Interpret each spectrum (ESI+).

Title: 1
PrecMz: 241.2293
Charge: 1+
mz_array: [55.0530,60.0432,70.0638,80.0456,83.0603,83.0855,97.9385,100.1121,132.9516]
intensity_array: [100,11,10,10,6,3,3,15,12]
ann: ["C4H7+","C2H6NO+","C4H8N+",null,"C4H7N2+",null,null,"C6H14N+",null]
Annotation: Ion formula probably C14H29N2O+. Observed at 2.9 min.

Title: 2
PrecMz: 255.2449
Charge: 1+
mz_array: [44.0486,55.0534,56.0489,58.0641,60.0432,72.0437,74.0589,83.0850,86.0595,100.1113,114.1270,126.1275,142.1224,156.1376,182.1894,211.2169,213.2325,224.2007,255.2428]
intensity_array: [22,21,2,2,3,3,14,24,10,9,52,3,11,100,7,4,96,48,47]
ann: ["C2H6N+","C4H7+",null,null,null,null,"C3H8NO+","C6H11+","C4H8NO+","C6H14N+","C7H16N+",null,"C8H16NO+","C9H18NO+ (loss of C6H13N)","C12H24N+ (loss of C3H7NO)",null,"C13H29N2+ (loss of C2H2O)","C14H26NO+ (loss of CH5N)","C15H31N2O+ (precursor)"]
Annotation: Ion C15H31N2O+, likely [M+H]+ of C15H30N2O; structure open. Observed at 2.9 min.

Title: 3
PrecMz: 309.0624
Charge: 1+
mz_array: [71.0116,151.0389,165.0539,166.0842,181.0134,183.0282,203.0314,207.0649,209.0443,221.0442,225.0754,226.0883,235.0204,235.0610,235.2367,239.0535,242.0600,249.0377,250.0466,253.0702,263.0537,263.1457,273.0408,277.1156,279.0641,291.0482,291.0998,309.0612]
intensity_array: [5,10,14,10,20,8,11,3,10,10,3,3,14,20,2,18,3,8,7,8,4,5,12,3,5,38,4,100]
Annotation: Losses from the precursor: H2O to 291.0482, C2H4O2 to 249.0377. Fragments with one fitting formula: 71.0116 C3H3O2+. Observed at 2.9 min.

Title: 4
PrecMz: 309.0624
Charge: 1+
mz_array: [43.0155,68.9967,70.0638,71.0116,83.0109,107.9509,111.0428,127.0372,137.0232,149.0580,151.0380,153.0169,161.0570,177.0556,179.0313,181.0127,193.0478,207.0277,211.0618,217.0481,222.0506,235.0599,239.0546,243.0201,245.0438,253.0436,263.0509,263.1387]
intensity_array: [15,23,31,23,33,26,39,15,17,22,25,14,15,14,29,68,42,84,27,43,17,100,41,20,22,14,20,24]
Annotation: Losses from the precursor: CH2O2 + H2O to 245.0438, C2H2O3 to 235.0599. Fragments with one fitting formula: 71.0116 C3H3O2+, 70.0638 C4H8N+. Observed at 2.9 min.

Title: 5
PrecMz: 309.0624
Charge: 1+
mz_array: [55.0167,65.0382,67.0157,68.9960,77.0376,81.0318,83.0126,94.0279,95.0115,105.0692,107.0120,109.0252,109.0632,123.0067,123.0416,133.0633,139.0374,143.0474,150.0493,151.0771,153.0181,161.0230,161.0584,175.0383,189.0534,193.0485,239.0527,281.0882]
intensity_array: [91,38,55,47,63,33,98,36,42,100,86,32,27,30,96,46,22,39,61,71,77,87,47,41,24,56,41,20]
ann: ["C3H3O+","C5H5+",null,"C3HO2+","C6H5+",null,"C4H3O2+",null,"C5H3O2+","C8H9+",null,null,"C7H9O+",null,null,"C9H9O+","C7H7O3+","C10H7O+",null,null,"C7H5O4+","C9H5O3+","C10H9O2+","C10H7O3+","C11H9O3+","C10H9O4+","C11H11O6+ (loss of C3H2O2)",null]
Annotation: Ion formula probably C14H13O8+. Observed at 2.9 min.

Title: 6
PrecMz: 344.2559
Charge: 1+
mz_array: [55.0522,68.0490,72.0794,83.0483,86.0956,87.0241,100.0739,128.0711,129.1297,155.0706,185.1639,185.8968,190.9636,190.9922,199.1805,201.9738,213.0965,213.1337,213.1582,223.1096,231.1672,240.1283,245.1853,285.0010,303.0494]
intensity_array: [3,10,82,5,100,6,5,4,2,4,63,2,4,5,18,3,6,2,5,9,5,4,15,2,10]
ann: [null,"C4H6N+","C4H10N+","C5H7O+","C5H12N+",null,null,null,null,null,"C10H21N2O+",null,null,null,"C11H23N2O+",null,null,null,"C11H21N2O2+",null,null,null,"C12H25N2O3+ (loss of C5H9NO)",null,null]
Annotation: Tentatively Val-Leu-Ile, CCC(C)C(NC(=O)C(CC(C)C)NC(=O)C(N)C(C)C)C(=O)O or a related isomer (C17H33N3O4, [M+H]+). Likely class: Polypeptides. Observed at 3.0 min.
Ranked candidates for C17H33N3O4 [M+H]+: Val-Ile-Ile, CCC(C)C(NC(=O)C(NC(=O)C(N)C(C)C)C(C)CC)C(=O)O: 0.06; Val-Ile-Leu, CCC(C)C(NC(=O)C(N)C(C)C)C(=O)NC(CC(C)C)C(=O)O: 0.04; Val-Leu-Ile, CCC(C)C(NC(=O)C(CC(C)C)NC(=O)C(N)C(C)C)C(=O)O: 0.03; not listed: 0.87

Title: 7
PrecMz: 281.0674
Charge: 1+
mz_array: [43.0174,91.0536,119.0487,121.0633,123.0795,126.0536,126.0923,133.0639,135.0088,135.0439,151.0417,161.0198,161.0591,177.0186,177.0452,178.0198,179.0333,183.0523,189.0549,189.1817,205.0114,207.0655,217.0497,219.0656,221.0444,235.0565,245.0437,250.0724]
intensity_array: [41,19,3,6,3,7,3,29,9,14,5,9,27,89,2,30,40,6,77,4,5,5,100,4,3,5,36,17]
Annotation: The ion is C13H13O7+. A better scan would help confirm this. Observed at 3.0 min.

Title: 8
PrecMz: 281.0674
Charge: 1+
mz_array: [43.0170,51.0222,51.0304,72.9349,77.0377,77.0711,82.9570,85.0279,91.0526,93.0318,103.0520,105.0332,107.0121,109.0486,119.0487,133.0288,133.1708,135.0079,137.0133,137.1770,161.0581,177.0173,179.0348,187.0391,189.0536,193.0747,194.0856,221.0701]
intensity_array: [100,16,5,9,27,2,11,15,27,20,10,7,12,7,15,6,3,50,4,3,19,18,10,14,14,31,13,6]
ann: ["C2H3O+","C4H3+",null,null,"C6H5+",null,null,"C4H5O2+","C7H7+",null,null,"C7H5O+",null,null,"C8H7O+",null,null,null,null,null,"C10H9O2+","C9H5O4+",null,null,"C11H9O3+ (loss of C2H4O4)",null,null,null]
Annotation: Ion formula probably C13H13O7+. Observed at 3.0 min.

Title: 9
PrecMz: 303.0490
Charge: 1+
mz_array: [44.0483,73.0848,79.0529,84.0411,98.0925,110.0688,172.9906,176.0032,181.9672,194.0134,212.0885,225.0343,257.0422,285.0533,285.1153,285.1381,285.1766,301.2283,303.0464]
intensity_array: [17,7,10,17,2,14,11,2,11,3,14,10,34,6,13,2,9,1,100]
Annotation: The ion is C13H12NaO7+. This ion alone may not settle the call. Observed at 3.0 min.

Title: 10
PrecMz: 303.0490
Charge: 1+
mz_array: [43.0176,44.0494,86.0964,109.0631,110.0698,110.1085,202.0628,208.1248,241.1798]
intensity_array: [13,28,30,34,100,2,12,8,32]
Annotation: Fragments with one fitting formula: 110.0698 C5H8N3+, 86.0964 C5H12N+, 44.0494 C2H6N+, 43.0176 C2H3O+. Observed at 3.0 min.

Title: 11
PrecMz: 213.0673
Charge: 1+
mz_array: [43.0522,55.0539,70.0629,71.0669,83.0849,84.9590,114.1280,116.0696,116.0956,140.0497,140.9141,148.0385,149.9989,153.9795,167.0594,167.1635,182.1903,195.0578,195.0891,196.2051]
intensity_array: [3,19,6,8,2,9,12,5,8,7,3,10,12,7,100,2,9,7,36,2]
ann: [null,null,null,null,null,null,null,null,null,null,null,"C8H6NO2+ (loss of C4H3N)",null,null,"C11H7N2+ (loss of CH2O2)",null,null,null,null,null]
Annotation: Ion C12H9N2O2+, likely [M+H]+ of C12H8N2O2; structure open. Observed at 3.0 min.
Ranked candidates for C12H8N2O2 [M+H]+: 9H-pyrido[3,4-b]indole-3-carboxylic acid, O=C(O)c1cc2c(cn1)[nH]c1ccccc12: 0.16; 9H-beta-carboline-3-carboxylic acid, O=C(O)c1cc2c3ccccc3nc-2c[nH]1: 0.05; not listed: 0.79

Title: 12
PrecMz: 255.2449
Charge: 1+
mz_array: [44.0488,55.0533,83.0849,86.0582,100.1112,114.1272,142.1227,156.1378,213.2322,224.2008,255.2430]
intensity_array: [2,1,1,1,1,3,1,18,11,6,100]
ann: ["C2H6N+","C4H7+",null,null,"C6H14N+","C7H16N+","C8H16NO+","C9H18NO+ (loss of C6H13N)","C13H29N2+ (loss of C2H2O)","C14H26NO+ (loss of CH5N)","C15H31N2O+ (precursor)"]
Annotation: Ion C15H31N2O+, likely [M+H]+ of C15H30N2O; structure open. Observed at 3.0 min.

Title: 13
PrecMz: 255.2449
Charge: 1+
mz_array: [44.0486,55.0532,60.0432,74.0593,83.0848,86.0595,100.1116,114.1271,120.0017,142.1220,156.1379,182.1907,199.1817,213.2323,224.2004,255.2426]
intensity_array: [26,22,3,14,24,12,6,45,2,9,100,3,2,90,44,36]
ann: ["C2H6N+","C4H7+",null,"C3H8NO+","C6H11+","C4H8NO+","C6H14N+","C7H16N+",null,"C8H16NO+","C9H18NO+ (loss of C6H13N)",null,null,"C13H29N2+ (loss of C2H2O)","C14H26NO+ (loss of CH5N)","C15H31N2O+ (precursor)"]
Annotation: Ion C15H31N2O+, likely [M+H]+ of C15H30N2O; structure open. Observed at 3.0 min.

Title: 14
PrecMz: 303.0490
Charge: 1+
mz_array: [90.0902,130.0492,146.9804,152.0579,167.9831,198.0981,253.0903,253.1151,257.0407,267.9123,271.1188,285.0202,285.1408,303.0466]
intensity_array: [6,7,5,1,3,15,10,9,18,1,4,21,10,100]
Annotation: Ion formula probably C13H12NaO7+. This ion alone may not settle the call. Observed at 3.0 min.

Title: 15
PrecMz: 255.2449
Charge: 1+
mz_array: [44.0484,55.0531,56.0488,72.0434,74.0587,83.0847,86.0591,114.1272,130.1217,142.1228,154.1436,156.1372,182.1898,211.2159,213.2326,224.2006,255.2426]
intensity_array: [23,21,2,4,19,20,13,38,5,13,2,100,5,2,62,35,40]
ann: ["C2H6N+","C4H7+",null,"C3H6NO+","C3H8NO+","C6H11+","C4H8NO+","C7H16N+","C7H16NO+","C8H16NO+",null,"C9H18NO+ (loss of C6H13N)","C12H24N+ (loss of C3H7NO)",null,null,"C14H26NO+ (loss of CH5N)","C15H31N2O+ (precursor)"]
Annotation: Ion C15H31N2O+, likely [M+H]+ of C15H30N2O; structure open. Observed at 3.0 min.

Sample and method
Organism: Aspergillus parvulus
Acquired on: 6545 Q-TOF LC/MS
Study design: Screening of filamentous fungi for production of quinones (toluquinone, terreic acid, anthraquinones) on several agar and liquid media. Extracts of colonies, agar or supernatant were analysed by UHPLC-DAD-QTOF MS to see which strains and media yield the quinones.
Medium: malt extract autolysate agar (Oxoid)
Setting: agar plate screening
Strain: IBT 22039
Project: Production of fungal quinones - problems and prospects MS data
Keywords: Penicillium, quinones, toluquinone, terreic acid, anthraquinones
